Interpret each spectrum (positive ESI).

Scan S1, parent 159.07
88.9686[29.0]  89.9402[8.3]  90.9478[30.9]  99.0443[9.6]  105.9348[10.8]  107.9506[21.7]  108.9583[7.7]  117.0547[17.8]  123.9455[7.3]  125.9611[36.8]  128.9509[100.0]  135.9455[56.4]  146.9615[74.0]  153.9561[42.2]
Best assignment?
Reads as inorganic or metal-containing ion. A better scan would help confirm this. Confidence 0.78. Retention 0.5 min.

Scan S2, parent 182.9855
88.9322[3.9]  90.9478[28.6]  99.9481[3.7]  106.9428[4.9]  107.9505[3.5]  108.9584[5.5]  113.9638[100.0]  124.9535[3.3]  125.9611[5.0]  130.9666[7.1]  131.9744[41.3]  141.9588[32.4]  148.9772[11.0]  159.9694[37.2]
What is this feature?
Reads as inorganic or metal-containing ion. Confidence 0.80. Retention 0.5 min.

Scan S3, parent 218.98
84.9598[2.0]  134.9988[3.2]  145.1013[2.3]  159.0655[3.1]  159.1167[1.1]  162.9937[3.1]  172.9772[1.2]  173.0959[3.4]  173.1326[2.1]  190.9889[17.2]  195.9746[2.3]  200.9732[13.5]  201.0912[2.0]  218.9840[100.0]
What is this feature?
Reads as inorganic or metal-containing ion. A better scan would help confirm this. Confidence 0.78. Retention 0.6 min.

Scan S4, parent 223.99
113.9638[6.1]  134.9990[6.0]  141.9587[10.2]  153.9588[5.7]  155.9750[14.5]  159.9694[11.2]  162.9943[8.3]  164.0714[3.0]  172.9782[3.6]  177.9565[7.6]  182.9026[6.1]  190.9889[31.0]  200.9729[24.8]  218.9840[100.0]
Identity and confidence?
Reads as inorganic or metal-containing ion. Confidence 0.80. Retention 0.6 min.

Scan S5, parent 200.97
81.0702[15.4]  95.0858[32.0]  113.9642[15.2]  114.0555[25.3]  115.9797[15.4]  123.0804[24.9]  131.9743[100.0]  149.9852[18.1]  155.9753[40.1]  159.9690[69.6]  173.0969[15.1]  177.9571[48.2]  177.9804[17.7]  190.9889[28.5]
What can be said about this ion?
Likely iron adduct ion: FeC3H8NO4Na+. Confidence 0.94. Retention 0.6 min.

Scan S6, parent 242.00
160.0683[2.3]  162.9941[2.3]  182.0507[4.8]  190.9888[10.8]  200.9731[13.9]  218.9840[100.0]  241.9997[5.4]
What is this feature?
Reads as inorganic or metal-containing ion. Confidence 0.80. Retention 0.6 min.

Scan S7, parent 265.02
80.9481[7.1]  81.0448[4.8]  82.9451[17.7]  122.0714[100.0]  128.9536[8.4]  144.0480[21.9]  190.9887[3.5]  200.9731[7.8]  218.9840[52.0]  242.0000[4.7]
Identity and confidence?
Reads as inorganic or metal-containing ion. A better scan would help confirm this. Confidence 0.78. Retention 0.6 min.

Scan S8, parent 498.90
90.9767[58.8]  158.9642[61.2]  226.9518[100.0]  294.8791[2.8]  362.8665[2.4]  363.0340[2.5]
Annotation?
Likely salt cluster ion: C7H3O10F6Na6+. Confidence 0.96. Retention 0.6 min.

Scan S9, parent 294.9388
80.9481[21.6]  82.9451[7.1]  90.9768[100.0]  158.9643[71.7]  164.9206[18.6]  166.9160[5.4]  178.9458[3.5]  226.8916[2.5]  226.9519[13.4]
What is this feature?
Reads as inorganic or metal-containing ion. Confidence 0.80. Retention 0.6 min.

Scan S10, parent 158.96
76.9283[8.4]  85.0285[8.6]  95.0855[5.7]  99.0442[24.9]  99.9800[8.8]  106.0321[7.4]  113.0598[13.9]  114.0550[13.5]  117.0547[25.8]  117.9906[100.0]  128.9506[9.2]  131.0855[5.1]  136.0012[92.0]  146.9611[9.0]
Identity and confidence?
Reads as inorganic or metal-containing ion. A better scan would help confirm this. Confidence 0.78. Retention 0.6 min.

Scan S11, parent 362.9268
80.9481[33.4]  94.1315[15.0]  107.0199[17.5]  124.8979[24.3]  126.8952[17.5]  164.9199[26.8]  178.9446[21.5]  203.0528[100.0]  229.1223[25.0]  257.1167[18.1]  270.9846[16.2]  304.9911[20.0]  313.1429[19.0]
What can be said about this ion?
Likely salt cluster ion: C5H5O10Na6+. A better scan would help confirm this. Confidence 0.92. Retention 0.6 min.

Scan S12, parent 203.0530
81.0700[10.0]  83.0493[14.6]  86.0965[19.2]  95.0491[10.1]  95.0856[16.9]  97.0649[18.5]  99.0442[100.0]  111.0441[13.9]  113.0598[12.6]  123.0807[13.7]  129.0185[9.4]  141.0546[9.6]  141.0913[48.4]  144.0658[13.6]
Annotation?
Low-mass fragments fit 141.0546 C7H9O3+, 129.0185 C5H5O4+. Retention 0.6 min.

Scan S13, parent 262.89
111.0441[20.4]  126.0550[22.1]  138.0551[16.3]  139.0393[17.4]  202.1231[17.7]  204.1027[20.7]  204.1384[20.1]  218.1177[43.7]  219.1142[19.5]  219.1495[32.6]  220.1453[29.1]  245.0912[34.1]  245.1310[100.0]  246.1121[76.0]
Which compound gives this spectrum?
No annotation. Retention 0.6 min.

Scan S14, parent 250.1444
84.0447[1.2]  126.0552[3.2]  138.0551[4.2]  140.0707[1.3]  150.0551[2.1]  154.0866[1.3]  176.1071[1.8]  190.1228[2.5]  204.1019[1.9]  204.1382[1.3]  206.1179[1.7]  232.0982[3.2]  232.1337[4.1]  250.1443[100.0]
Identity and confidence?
Low-mass fragments fit 154.0866 C8H12NO2+, 140.0707 C7H10NO2+, 138.0551 C7H8NO2+, 126.0552 C6H8NO2+, 84.0447 C4H6NO+. Often a marker: 84.0447 (glutamate or glutamine fragment); isomers are possible. Retention 0.7 min.

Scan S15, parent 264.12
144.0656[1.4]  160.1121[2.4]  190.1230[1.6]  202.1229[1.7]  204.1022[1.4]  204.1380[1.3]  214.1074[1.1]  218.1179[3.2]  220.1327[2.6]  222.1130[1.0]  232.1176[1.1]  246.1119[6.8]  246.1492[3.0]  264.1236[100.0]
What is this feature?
Low-mass fragments fit 144.0656 C6H10NO3+. Retention 0.7 min.

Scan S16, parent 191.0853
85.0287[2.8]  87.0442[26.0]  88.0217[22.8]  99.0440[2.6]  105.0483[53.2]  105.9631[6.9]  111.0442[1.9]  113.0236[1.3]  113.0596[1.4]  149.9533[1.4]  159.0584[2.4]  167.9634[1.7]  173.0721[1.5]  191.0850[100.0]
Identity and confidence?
Low-mass fragments fit 87.0442 C4H7O2+, 85.0287 C4H5O2+. Retention 0.7 min.

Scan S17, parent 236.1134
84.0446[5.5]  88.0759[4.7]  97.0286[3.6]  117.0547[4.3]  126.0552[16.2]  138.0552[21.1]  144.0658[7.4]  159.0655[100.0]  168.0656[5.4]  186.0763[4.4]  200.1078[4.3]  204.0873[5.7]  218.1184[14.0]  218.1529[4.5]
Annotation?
Low-mass fragments fit 159.0655 C7H11O4+, 144.0658 C6H10NO3+, 84.0446 C4H6NO+. Retention 0.7 min.

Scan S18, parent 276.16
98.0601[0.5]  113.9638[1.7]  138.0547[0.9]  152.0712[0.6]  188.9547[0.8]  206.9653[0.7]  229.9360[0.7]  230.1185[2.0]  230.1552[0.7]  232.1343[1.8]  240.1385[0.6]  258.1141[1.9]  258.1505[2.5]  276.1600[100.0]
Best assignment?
Low-mass fragments fit 152.0712 C8H10NO2+, 98.0601 C5H8NO+. Retention 0.7 min.

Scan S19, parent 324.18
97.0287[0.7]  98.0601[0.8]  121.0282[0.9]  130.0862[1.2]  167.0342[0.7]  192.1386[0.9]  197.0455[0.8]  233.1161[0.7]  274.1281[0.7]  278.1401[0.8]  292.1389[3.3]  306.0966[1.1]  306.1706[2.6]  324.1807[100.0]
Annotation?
Low-mass fragments fit 130.0862 C6H12NO2+, 98.0601 C5H8NO+, 97.0287 C5H5O2+. Retention 0.7 min.

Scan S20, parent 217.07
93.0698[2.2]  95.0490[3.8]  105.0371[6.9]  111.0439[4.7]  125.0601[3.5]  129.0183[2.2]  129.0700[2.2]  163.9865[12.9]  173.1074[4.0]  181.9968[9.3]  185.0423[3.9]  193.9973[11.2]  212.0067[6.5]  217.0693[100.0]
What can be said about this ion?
Reads as inorganic or metal-containing ion. A better scan would help confirm this. Confidence 0.60. Retention 0.7 min.

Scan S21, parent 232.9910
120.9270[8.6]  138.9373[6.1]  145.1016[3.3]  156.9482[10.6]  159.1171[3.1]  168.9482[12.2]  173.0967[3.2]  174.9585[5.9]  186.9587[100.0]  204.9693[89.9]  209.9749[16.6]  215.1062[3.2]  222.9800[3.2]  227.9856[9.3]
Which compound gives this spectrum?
Reads as inorganic or metal-containing ion. Confidence 0.80. Retention 0.7 min.

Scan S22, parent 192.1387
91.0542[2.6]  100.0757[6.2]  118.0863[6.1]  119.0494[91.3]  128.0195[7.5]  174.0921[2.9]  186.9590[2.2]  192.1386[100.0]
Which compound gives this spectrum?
Low-mass fragments fit 100.0757 C5H10NO+. Retention 0.8 min.

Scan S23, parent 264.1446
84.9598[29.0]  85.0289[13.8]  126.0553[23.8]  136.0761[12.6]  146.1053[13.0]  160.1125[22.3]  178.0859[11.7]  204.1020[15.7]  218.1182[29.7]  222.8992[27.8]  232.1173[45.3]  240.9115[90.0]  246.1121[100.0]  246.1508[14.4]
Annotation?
Low-mass fragments fit 85.0289 C4H5O2+. Retention 0.8 min.

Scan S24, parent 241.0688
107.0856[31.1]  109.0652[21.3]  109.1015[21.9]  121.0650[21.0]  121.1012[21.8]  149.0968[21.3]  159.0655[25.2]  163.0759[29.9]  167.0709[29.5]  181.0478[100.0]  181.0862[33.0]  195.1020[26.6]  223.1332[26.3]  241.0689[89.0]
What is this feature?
Low-mass fragments fit 159.0655 C7H11O4+, 109.0652 C7H9O+, 107.0856 C8H11+. Retention 0.8 min.

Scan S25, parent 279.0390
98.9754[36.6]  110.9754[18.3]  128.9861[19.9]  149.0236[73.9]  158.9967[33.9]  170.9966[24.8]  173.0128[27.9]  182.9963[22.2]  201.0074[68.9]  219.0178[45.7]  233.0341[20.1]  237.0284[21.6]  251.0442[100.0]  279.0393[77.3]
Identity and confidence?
Likely calcium adduct ion: CaC8H15O8+. Confidence 0.87. Retention 0.8 min.

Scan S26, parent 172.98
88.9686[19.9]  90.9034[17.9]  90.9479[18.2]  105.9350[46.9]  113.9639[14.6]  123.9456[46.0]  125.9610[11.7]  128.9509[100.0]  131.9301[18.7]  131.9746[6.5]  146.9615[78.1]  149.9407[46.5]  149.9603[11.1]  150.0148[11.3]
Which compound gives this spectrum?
Reads as inorganic or metal-containing ion. Confidence 0.80. Retention 0.8 min.

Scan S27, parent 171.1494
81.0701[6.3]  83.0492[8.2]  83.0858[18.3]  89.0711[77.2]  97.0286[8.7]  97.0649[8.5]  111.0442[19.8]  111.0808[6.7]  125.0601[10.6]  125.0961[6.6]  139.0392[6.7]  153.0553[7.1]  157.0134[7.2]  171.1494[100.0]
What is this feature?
Low-mass fragments fit 125.0961 C8H13O+, 111.0808 C7H11O+, 97.0649 C6H9O+, 89.0711 C3H9N2O+, 83.0858 C6H11+, 83.0492 C5H7O+, 81.0701 C6H9+. Retention 0.8 min.

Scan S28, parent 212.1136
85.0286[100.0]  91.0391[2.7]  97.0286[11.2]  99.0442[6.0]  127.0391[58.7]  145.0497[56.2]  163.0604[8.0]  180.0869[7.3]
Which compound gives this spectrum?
No confident match or formula. Retention 0.8 min.

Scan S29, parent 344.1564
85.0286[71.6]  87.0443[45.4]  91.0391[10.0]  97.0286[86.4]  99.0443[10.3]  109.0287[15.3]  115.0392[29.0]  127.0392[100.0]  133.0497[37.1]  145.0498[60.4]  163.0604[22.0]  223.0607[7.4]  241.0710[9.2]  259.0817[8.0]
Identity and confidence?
Low-mass fragments fit 163.0604 C6H11O5+, 145.0498 C6H9O4+, 127.0392 C6H7O3+, 115.0392 C5H7O3+, 109.0287 C6H5O2+, 99.0443 C5H7O2+, 97.0286 C5H5O2+, 91.0391 C3H7O3+, 87.0443 C4H7O2+, 85.0286 C4H5O2+. Often a marker: 163.0604 (hexose oxonium); isomers are possible. Retention 0.8 min.

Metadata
Source given for the study: environmental samples
Mass spectrometer: Q Exactive
Preparation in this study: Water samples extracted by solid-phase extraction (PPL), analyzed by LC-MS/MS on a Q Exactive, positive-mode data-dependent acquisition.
Sample: setting: coral reef, Moorea; material: reef seawater dissolved organic matter (PPL extract); extract: solid-phase extraction (PPL)
Project: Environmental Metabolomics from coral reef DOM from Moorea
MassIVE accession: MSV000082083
